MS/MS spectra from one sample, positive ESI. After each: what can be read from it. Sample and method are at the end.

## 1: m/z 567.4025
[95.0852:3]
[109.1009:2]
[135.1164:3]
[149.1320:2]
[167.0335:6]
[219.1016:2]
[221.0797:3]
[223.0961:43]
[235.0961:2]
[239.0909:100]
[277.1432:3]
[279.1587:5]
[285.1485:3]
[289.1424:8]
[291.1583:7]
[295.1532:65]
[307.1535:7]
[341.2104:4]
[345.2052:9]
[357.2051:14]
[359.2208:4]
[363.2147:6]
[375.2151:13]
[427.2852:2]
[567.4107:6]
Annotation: Tentatively Furoadhyperforin B, CCC(C)C(=O)C12C(=O)C3=C(OC(C(C)(C)O)C3)C(CC=C(C)C)(CC(CC=C(C)C)C1(C)CCC=C(C)C)C2=O or a related isomer (C36H54O5, [M+H]+). Likely class: Prenol lipids. It comes off at 12.9 min.
Fragment ions: 375.2151 C22H31O5+ | 363.2147 C21H31O5+ | 357.2051 C22H29O4+ | 345.2052 C21H29O4+ | 307.1535 C17H23O5+ | 295.1532 C16H23O5+ | 291.1583 C17H23O4+ | 289.1424 C17H21O4+ | 279.1587 C16H23O4+ | 239.0909 C12H15O5+ | 223.0961 C12H15O4+ | 167.0335 C8H7O4+

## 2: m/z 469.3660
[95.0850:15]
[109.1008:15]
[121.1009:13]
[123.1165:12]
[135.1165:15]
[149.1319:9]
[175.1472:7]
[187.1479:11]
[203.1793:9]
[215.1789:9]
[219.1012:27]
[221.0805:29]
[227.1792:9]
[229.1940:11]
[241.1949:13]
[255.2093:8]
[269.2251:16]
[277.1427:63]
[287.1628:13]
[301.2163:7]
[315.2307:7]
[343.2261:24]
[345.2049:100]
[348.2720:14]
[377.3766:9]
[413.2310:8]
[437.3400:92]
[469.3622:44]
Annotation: Best ion formula, uncertain: C31H49O3+. It comes off at 12.8 min.
Fragment ions: 469.3622 C31H49O3+ (precursor) | 437.3400 C30H45O2+ (loss of CH4O) | 343.2261 C22H31O3+ | 315.2307 C21H31O2+ | 301.2163 C20H29O2+ | 287.1628 C18H23O3+ | 269.2251 C20H29+ | 255.2093 C19H27+ | 241.1949 C18H25+ | 229.1940 C17H25+ | 227.1792 C17H23+ | 219.1012 C13H15O3+ | 215.1789 C16H23+ | 203.1793 C15H23+ | 187.1479 C14H19+ | 175.1472 C13H19+ | 149.1319 C11H17+ | 135.1165 C10H15+ | 123.1165 C9H15+ | 121.1009 C9H13+ | 109.1008 C8H13+ | 95.0850 C7H11+
Chance of each structure for C31H48O3 [M+H]+: Abieslactone, COC1CCC2(C)C3CCC4(C)C(C(C)CC5C=C(C)C(=O)O5)CCC4(C)C3=CCC2C1(C)C (28%) | not listed (72%)

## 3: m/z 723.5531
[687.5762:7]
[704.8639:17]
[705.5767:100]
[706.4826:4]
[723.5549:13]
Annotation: The ion is C46H75O6+. A better scan would help confirm this. Some main peaks are unassigned, so the spectrum may be mixed. It comes off at 13.0 min.

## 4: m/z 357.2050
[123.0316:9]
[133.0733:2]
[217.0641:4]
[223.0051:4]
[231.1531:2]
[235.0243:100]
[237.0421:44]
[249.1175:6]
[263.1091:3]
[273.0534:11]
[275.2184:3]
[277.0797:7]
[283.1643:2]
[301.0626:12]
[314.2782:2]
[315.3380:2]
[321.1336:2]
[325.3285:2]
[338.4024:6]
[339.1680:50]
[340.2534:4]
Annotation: The ion is C22H29O4+. A better scan would help confirm this. Some main peaks are unassigned, so the spectrum may be mixed. It comes off at 12.9 min.

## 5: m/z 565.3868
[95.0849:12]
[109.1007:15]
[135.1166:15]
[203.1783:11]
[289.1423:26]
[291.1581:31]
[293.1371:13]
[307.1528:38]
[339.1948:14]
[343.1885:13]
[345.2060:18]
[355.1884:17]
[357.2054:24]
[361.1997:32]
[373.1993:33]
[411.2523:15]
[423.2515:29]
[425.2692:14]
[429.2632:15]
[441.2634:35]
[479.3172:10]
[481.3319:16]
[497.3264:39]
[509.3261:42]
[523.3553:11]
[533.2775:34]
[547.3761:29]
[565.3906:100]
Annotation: Neutral losses: H2O to 547.3761, C4H8 to 509.3261, C5H8 to 497.3264. Candidate ion formulas, none certain: C36H53O5+, score 0.89. Assuming C36H53O5+: peaks explained: 547.3761 C36H51O4+, 509.3261 C32H45O5+, 497.3264 C31H45O5+, 441.2634 C27H37O5+, 429.2632 C26H37O5+, 425.2692 C27H37O4+, 423.2515 C27H35O4+, 411.2523 C26H35O4+, 373.1993 C22H29O5+, 361.1997 C21H29O5+, 357.2054 C22H29O4+, 355.1884 C22H27O4+, 345.2060 C21H29O4+, 343.1885 C21H27O4+, 339.1948 C22H27O3+, 307.1528 C17H23O5+, 293.1371 C16H21O5+, 291.1581 C17H23O4+, 289.1423 C17H21O4+, 203.1783 C15H23+, 135.1166 C10H15+, 109.1007 C8H13+, 95.0849 C7H11+. It comes off at 12.9 min.

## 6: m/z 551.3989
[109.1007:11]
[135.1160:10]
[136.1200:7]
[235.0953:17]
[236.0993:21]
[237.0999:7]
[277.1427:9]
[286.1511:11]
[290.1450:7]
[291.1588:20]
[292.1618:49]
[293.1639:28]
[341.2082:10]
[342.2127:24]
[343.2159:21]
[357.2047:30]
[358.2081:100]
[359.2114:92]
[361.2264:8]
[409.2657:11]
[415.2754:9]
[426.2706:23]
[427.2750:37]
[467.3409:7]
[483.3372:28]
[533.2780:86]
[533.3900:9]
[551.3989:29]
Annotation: Best ion formula, uncertain: C36H53O4+. The selected precursor is its M+2 isotope peak. It comes off at 12.9 min.

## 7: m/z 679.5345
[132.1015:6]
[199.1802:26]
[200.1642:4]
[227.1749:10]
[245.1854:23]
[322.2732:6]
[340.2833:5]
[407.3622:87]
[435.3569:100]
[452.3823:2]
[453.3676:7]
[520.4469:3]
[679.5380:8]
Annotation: Best ion formula, uncertain: C38H71N4O6+. It comes off at 12.9 min.
Fragment ions: 679.5380 C38H71N4O6+ (precursor) | 453.3676 C26H49N2O4+ | 435.3569 C26H47N2O3+ | 407.3622 C25H47N2O2+ | 340.2833 C20H38NO3+ | 322.2732 C20H36NO2+ | 245.1854 C12H25N2O3+ | 227.1749 C12H23N2O2+ | 199.1802 C11H23N2O+ | 132.1015 C6H14NO2+

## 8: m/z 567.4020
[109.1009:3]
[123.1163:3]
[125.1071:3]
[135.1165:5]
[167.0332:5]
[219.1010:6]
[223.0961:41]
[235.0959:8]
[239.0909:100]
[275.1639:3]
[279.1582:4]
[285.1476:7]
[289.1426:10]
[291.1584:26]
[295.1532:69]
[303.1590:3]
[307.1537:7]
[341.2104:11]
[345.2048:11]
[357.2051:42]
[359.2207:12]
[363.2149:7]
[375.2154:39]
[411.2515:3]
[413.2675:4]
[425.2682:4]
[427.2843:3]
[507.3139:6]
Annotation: Tentatively Furoadhyperforin B, CCC(C)C(=O)C12C(=O)C3=C(OC(C(C)(C)O)C3)C(CC=C(C)C)(CC(CC=C(C)C)C1(C)CCC=C(C)C)C2=O or a related isomer (C36H54O5, [M+H]+). Likely class: Prenol lipids. It comes off at 12.8 min.
Fragment ions: 425.2682 C27H37O4+ | 413.2675 C26H37O4+ | 375.2154 C22H31O5+ | 363.2149 C21H31O5+ | 359.2207 C22H31O4+ | 357.2051 C22H29O4+ | 345.2048 C21H29O4+ | 341.2104 C22H29O3+ | 307.1537 C17H23O5+ | 295.1532 C16H23O5+ | 291.1584 C17H23O4+ | 289.1426 C17H21O4+ | 285.1476 C18H21O3+ | 279.1582 C16H23O4+ | 239.0909 C12H15O5+ | 235.0959 C13H15O4+ | 223.0961 C12H15O4+ | 219.1010 C13H15O3+ | 167.0332 C8H7O4+ | 135.1165 C10H15+

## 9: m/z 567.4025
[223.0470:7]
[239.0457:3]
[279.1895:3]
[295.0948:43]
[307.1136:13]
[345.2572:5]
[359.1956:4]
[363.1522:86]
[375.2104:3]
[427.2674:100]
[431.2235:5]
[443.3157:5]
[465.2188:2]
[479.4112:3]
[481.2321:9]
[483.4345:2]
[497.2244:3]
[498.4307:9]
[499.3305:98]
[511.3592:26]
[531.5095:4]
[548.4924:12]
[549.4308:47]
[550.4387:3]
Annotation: Best ion formula, uncertain: C36H55O5+. A better scan would help confirm this. Some main peaks are unassigned, so the spectrum may be mixed. It comes off at 12.9 min.

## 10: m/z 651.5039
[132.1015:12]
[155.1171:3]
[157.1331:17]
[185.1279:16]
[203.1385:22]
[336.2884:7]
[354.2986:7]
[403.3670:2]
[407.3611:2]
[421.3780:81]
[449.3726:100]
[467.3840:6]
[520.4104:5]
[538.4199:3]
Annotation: Small ions: 157.1331 C8H17N2O+, 132.1015 C6H14NO2+. It comes off at 12.9 min.

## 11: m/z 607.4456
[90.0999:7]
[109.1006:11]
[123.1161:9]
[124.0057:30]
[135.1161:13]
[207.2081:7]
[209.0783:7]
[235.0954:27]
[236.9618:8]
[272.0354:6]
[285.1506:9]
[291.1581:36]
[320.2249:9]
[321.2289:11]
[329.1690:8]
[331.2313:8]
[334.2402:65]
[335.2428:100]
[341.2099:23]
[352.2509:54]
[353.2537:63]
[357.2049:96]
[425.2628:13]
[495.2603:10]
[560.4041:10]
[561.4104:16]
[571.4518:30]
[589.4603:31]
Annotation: Small ions: 135.1161 C10H15+, 123.1161 C9H15+, 109.1006 C8H13+. It comes off at 12.9 min.

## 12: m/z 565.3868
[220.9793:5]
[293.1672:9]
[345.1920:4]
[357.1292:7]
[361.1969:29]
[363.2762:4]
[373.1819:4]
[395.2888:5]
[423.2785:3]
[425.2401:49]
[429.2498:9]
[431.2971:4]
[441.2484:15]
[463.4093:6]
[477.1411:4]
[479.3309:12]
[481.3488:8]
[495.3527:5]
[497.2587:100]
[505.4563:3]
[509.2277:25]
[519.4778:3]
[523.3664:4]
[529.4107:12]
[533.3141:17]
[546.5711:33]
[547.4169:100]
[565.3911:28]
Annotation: The ion is C36H53O5+. A better scan would help confirm this. Some main peaks are unassigned, so the spectrum may be mixed. It comes off at 12.9 min.

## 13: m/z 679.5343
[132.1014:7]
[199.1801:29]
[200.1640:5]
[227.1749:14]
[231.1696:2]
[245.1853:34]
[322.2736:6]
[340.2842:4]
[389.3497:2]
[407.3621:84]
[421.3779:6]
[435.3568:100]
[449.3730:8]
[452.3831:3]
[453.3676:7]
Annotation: Best ion formula, uncertain: C38H71N4O6+. It comes off at 13.0 min.
Fragment ions: 453.3676 C26H49N2O4+ | 449.3730 C27H49N2O3+ | 435.3568 C26H47N2O3+ | 421.3779 C26H49N2O2+ | 407.3621 C25H47N2O2+ | 340.2842 C20H38NO3+ | 322.2736 C20H36NO2+ | 245.1853 C12H25N2O3+ | 227.1749 C12H23N2O2+ | 200.1640 C11H22NO2+ | 199.1801 C11H23N2O+ | 132.1014 C6H14NO2+

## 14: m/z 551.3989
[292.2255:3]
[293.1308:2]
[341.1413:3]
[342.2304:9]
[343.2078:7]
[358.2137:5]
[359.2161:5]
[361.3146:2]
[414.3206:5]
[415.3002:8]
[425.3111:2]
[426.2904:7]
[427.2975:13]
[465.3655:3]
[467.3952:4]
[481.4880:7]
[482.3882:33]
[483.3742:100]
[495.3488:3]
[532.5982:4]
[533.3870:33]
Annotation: Best ion formula, uncertain: C36H53O4+. The selected precursor is its M+2 isotope peak. It comes off at 12.9 min.

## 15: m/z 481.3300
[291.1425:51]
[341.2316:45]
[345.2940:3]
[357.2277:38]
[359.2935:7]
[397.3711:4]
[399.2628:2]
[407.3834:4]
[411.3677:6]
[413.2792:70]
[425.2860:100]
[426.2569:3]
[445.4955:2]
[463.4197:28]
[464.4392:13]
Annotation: Best ion formula, uncertain: C31H45O4+. A better scan would help confirm this. Some main peaks are unassigned, so the spectrum may be mixed. It comes off at 12.9 min.

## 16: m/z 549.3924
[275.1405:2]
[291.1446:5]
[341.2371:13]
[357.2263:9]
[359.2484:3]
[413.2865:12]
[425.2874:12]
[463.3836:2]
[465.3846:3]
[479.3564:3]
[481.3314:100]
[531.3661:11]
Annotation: Best ion formula, uncertain: C36H53O4+. Likely class: Prenol lipids. A better scan would help confirm this. It comes off at 12.9 min.
Fragment ions: 481.3314 C31H45O4+ (loss of C5H8)

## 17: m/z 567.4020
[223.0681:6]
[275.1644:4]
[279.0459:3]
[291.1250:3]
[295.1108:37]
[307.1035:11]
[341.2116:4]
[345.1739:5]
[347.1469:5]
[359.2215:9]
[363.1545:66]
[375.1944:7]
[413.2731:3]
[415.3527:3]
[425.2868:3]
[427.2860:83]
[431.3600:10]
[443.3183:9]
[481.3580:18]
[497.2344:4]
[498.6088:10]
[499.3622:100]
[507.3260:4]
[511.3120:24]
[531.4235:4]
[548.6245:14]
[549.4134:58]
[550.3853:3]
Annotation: Best ion formula, uncertain: C36H55O5+. A better scan would help confirm this. Some main peaks are unassigned, so the spectrum may be mixed. It comes off at 12.8 min.

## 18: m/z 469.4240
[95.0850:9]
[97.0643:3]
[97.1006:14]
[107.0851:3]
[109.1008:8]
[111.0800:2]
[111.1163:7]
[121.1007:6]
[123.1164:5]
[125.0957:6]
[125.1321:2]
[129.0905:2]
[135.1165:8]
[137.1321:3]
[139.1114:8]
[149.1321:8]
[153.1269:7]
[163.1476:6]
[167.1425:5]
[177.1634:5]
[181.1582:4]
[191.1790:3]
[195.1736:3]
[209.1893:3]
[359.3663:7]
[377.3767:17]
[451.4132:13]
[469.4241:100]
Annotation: Tentatively the lipid MG 26:1 (C29H56O4, [M+H]+). It comes off at 12.9 min.
Fragment ions: 469.4241 C29H57O4+ (precursor) | 451.4132 C29H55O3+ (loss of H2O) | 377.3767 C26H49O+ (loss of C3H8O3) | 359.3663 C26H47+ | 209.1893 C14H25O+ | 195.1736 C13H23O+ | 191.1790 C14H23+ | 181.1582 C12H21O+ | 177.1634 C13H21+ | 167.1425 C11H19O+ | 163.1476 C12H19+ | 153.1269 C10H17O+ | 149.1321 C11H17+ | 139.1114 C9H15O+ | 137.1321 C10H17+ | 135.1165 C10H15+ | 129.0905 C7H13O2+ | 125.1321 C9H17+ | 125.0957 C8H13O+ | 123.1164 C9H15+ | 121.1007 C9H13+ | 111.1163 C8H15+ | 111.0800 C7H11O+ | 109.1008 C8H13+ | 107.0851 C8H11+ | 97.1006 C7H13+ | 97.0643 C6H9O+ | 95.0850 C7H11+

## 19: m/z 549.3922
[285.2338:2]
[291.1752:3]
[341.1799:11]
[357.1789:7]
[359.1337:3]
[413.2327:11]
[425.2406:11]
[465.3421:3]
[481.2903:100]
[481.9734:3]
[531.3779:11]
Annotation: Best ion formula, uncertain: C36H53O4+. A better scan would help confirm this. Some main peaks are unassigned, so the spectrum may be mixed. It comes off at 13.0 min.

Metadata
Source given for the study: soil microbial community
MS platform: LTQ Orbitrap Velos Pro
Preparation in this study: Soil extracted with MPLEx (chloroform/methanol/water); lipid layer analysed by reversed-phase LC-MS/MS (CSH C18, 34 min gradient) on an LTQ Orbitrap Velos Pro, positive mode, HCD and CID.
Time: 20 min after wet-up
Material: arid grassland soil
Method: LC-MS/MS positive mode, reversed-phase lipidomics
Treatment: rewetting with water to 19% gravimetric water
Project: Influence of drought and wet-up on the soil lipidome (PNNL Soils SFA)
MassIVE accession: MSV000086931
